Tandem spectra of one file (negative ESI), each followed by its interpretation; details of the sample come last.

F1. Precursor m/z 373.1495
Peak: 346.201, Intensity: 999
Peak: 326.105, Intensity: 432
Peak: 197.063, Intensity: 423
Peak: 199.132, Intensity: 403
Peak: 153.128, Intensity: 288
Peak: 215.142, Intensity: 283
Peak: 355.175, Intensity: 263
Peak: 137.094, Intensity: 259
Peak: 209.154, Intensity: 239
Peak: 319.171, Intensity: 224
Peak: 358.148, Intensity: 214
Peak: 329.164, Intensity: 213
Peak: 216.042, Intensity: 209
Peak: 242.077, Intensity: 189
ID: Ion formula probably C17H25O9-. This ion alone may not settle the call. Much of the strong signal is not assigned to this ion. Retention time: 6.6 min. Collision energy 15.

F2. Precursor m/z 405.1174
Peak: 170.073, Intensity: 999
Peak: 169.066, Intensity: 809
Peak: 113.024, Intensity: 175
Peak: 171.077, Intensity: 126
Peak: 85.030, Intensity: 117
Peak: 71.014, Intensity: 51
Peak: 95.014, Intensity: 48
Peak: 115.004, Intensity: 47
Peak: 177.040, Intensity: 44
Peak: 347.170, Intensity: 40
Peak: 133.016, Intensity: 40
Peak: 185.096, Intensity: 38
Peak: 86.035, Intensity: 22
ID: Unknown. Retention time: 6.6 min. Collision energy 15.

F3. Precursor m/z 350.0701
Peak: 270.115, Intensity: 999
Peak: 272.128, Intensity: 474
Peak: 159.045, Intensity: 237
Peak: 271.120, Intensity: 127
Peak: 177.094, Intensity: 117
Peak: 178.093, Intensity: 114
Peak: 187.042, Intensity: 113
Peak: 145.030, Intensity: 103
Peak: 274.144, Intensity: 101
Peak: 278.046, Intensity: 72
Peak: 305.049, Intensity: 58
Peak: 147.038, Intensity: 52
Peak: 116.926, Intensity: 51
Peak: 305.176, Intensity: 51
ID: Assigned ions: 305.049 C15H13O5S-, 270.115 C16H16NO3-, 187.042 C8H11O3S-, 159.045 C10H7O2-, 145.030 C9H5O2-. Ion formula probably C16H16NO6S-. Retention time: 6.7 min. Collision energy 15.

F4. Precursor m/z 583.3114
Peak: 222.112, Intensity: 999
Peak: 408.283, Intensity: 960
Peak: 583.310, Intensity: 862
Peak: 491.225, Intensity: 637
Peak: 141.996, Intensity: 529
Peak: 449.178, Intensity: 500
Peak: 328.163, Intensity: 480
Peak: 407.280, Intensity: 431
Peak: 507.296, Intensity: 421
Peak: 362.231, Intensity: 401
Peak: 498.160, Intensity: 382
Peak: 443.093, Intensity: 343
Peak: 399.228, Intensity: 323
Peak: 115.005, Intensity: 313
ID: The ion is C30H47O11-. This scan alone may not settle the call. Much of the strong signal is not assigned to this ion. Retention time: 6.8 min. Collision energy 15.

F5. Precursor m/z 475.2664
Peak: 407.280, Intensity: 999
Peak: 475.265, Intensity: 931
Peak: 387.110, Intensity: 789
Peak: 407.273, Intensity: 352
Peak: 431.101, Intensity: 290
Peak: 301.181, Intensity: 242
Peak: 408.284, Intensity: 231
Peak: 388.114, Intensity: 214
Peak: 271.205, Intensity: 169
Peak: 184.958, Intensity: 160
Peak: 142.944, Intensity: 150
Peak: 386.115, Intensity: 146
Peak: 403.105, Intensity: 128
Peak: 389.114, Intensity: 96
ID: The ion is C25H40NaO7-. This ion alone may not settle the call. Retention time: 6.9 min. Collision energy 15.

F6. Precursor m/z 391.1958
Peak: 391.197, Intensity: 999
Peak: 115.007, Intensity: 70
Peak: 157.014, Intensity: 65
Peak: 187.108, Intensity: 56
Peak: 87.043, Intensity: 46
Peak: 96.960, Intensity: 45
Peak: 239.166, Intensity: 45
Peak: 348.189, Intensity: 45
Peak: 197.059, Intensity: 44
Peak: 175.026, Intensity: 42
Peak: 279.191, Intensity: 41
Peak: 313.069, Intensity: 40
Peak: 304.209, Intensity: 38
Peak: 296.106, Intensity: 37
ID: The ion is C18H31O9-. This ion alone may not settle the call. Retention time: 7.0 min. Collision energy 15.

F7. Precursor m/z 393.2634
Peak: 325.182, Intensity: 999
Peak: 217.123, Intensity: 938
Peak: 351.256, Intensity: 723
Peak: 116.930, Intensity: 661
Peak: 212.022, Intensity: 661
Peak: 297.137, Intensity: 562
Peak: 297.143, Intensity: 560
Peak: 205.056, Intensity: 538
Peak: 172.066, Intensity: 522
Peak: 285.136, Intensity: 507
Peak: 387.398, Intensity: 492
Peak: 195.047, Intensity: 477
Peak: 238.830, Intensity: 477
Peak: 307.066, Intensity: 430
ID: Ion formula probably C23H37O5-. This scan alone may not settle the call. Much of the strong signal is not assigned to this ion. Retention time: 7.2 min. Collision energy 15.

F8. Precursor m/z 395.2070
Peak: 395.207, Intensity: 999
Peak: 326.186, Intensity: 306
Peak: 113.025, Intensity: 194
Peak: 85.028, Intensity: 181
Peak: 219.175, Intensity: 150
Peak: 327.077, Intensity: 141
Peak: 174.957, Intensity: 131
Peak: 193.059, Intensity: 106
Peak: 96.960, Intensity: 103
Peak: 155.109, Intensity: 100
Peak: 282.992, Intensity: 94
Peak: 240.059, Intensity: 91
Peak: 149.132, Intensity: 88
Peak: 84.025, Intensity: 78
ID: Peaks explained: 219.175 C15H23O-, 113.025 C5H5O3-. Ion formula probably C21H31O7-. Retention time: 7.5 min. Collision energy 15.

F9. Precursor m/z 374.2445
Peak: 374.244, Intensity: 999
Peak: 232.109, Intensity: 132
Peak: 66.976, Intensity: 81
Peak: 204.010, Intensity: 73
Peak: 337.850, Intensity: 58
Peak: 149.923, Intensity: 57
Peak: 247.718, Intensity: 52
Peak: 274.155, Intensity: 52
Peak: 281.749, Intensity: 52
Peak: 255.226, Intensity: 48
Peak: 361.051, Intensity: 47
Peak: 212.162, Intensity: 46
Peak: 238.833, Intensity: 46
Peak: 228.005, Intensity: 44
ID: Ion formula probably C21H32N3O3-. This scan alone may not settle the call. Retention time: 7.8 min. Collision energy 15.

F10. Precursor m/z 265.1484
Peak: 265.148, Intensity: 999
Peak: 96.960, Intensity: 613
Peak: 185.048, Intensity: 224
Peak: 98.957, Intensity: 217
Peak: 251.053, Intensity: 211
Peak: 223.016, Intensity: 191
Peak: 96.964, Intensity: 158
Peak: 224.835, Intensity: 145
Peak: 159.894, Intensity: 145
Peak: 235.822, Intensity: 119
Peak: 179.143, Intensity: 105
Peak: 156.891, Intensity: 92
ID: Ion formula probably C12H25O4S-. This scan alone may not settle the call. Retention time: 8.0 min. Collision energy 15.

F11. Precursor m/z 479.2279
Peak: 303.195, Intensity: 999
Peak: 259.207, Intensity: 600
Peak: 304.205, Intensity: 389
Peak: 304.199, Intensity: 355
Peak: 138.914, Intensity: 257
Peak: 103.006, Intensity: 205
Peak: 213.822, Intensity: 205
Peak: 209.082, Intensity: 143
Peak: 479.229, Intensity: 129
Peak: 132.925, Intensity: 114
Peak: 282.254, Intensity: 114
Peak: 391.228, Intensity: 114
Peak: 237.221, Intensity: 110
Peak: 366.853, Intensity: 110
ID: Fragments: 303.195 C19H27O3-, 259.207 C18H27O-. Ion formula probably C25H35O9-. Retention time: 8.1 min. Collision energy 15.

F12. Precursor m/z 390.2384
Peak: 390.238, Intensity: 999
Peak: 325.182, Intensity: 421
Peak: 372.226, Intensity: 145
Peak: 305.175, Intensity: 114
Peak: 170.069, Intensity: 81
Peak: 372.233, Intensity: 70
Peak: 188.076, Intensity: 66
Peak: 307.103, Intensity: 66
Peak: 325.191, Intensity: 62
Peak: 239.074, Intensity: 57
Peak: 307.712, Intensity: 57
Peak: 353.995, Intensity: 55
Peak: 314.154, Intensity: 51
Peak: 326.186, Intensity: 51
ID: Tentative formulas, best first: C21H32N3O4- (score 0.55, explains 48%). If right, neutral C21H33N3O4, [M-H]-. Under C21H32N3O4-: assigned ions: 372.226 C21H30N3O3-, 325.191 C20H25N2O2-, 305.175 C18H25O4-. Mass differences fit H2O to 372.226. Retention time: 8.3 min. Collision energy 15.

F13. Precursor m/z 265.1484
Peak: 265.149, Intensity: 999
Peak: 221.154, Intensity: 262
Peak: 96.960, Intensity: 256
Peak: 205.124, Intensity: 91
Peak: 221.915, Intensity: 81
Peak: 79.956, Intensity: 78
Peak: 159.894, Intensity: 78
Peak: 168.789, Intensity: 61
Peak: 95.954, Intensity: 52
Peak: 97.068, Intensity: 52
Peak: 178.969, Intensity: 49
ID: The ion is C12H25O4S-. Retention time: 8.6 min. Collision energy 15.

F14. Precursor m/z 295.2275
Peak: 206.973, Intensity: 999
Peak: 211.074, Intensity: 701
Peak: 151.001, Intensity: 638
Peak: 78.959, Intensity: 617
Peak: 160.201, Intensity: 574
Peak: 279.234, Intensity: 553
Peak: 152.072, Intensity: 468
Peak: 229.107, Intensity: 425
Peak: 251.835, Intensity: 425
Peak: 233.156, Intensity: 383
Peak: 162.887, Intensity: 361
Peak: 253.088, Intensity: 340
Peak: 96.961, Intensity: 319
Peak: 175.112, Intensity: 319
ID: Ion formula probably C18H31O3-. This scan alone may not settle the call. Much of the strong signal is not assigned to this ion. The spectrum may be mixed. Retention time: 8.6 min. Collision energy 15.

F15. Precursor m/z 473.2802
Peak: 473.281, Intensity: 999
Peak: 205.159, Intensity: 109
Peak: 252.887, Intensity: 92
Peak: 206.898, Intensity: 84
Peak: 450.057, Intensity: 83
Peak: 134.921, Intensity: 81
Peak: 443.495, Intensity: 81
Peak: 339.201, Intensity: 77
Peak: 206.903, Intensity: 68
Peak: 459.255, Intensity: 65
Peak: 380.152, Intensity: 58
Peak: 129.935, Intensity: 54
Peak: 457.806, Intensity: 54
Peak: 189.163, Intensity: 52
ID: Ion formula probably C28H42O4P-. The call may need more than this one scan. Retention time: 8.8 min. Collision energy 15.

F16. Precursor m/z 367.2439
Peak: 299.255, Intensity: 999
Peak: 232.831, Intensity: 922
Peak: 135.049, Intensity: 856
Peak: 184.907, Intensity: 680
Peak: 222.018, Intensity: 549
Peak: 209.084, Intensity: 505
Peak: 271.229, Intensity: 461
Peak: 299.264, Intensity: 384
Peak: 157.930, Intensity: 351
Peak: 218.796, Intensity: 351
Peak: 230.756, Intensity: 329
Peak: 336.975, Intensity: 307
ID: Ion formula probably C19H36NaO5-. This ion alone may not settle the call. Much of the strong signal is not assigned to this ion. Retention time: 9.2 min. Collision energy 15.

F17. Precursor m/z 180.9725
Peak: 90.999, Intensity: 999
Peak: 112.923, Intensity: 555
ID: Ion formula probably C3HF3NaO4-. This ion alone may not settle the call. Retention time: 10.1 min. Collision energy 15.

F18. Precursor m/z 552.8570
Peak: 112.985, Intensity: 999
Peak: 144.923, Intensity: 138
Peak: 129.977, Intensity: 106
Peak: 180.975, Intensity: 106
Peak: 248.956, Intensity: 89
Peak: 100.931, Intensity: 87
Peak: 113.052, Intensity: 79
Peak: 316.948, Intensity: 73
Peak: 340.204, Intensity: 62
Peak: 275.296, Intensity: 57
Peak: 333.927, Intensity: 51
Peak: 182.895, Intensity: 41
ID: Reads as inorganic or metal-containing ion. Retention time: 11.8 min. Collision energy 15.

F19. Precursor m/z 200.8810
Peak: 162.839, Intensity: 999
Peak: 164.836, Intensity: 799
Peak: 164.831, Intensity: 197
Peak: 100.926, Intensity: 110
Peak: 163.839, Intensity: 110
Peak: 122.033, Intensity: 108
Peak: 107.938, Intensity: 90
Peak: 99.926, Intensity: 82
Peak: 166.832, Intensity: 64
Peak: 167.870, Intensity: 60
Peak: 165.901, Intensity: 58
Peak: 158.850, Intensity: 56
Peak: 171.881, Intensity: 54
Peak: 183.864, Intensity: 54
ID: Reads as inorganic or metal-containing ion. This scan alone may not settle the call. Retention time: 13.6 min. Collision energy 15.

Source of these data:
Instrument: Waters SYNAPT G2-S
